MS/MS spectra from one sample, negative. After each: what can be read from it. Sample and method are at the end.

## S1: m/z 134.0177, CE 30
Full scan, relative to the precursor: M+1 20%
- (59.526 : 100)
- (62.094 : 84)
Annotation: Ion formula probably C4H5O5-. The selected precursor is its M+1 isotope peak. Retention 1.2 min.

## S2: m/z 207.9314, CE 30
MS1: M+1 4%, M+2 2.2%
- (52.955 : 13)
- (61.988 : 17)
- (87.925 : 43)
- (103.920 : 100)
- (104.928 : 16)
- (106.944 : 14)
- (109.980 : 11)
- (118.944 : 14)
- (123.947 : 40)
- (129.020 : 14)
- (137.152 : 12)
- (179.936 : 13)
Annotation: Likely inorganic or metal-containing ion. Estimated probability 0.80. Retention 1.2 min.

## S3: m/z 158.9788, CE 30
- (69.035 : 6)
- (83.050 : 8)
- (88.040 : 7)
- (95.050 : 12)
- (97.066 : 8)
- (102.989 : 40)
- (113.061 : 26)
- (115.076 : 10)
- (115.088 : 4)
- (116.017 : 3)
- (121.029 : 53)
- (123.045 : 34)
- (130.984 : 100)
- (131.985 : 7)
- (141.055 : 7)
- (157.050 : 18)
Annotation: Likely magnesium adduct ion: MgC3H3O6-. A better scan would help confirm this. Estimated probability 0.84. The spectrum may be mixed. Retention 1.1 min.

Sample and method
Mass spectrometer: Thermo Scientific Q Exactive Plus
